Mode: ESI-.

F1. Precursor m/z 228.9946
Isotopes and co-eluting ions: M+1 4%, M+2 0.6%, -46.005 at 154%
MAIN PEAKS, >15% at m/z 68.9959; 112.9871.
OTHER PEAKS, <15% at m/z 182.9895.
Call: Ion formula probably C4H3F6O4-. Elutes at 13.6 min. Energy setting: 53.
Peaks: 182.9895 C3HF6O2- (CH2O2 lost); 68.9959 CF3-

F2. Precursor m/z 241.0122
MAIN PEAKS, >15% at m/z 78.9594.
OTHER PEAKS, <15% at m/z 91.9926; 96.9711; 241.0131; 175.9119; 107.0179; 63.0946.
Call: Ion C6H10O8P-, likely [M-H]- of C6H11O8P; structure open. A better scan would help confirm this. Elutes at 13.6 min. Energy setting: 53.
Structure candidates for C6H11O8P [M-H]-, most likely first: O=C1CC(O)C(O)C(COP(=O)(O)O)O1: 5%; CC1OC(OP(=O)(O)O)C(O)C(=O)C1O: 4%; O=C1OC(COP(=O)(O)O)C(O)CC1O (in silico): 3%; not listed: 88%
Peaks: 241.0131 C6H10O8P- precursor; 78.9594 O3P-

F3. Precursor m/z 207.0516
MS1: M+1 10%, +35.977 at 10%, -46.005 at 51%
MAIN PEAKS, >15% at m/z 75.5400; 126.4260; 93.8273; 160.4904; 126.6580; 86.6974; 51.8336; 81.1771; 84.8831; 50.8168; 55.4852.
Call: Ion formula probably C7H11O7-. A better scan would help confirm this. Some main peaks are unassigned, so the spectrum may be mixed. Elutes at 13.6 min. Energy setting: 53.

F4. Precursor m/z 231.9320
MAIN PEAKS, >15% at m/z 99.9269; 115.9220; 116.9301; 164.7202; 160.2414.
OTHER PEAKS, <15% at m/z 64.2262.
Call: Likely inorganic or metal-containing ion. Elutes at 13.6 min. Energy setting: 53.

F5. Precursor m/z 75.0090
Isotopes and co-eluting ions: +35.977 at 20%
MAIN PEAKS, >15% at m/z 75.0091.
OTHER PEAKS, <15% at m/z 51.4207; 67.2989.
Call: Composition C2H3O3-; not identified further. A better scan would help confirm this. Elutes at 13.6 min. Energy setting: 53.

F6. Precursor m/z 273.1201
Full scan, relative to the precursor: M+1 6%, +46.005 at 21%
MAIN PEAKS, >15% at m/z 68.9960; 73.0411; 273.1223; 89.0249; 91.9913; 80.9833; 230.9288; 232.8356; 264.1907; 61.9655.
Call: Small ions: 73.0411 C2H5N2O-. No confident formula. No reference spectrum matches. Elutes at 13.7 min. Energy setting: 53.

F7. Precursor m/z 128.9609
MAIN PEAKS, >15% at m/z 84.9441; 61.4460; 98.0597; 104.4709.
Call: Likely inorganic or metal-containing ion. A better scan would help confirm this. The spectrum may be mixed. Elutes at 13.7 min. Energy setting: 53.

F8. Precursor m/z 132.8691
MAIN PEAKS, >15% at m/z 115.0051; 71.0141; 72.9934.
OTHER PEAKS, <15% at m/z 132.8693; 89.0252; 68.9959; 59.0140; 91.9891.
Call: No confident formula. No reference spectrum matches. The spectrum may be mixed. Elutes at 13.7 min. Energy setting: 53.

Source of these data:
Mass spectrometer: Thermo Q Exactive Orbitrap
Preparation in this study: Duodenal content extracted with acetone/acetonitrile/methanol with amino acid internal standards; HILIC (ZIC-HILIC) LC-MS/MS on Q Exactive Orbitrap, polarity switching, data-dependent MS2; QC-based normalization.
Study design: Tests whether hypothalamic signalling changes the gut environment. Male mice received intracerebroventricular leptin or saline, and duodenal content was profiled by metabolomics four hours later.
Run type: pooled QC
Run details: sample source: Quality Control; material: Duodenum; treatment group: Quality Control
Study: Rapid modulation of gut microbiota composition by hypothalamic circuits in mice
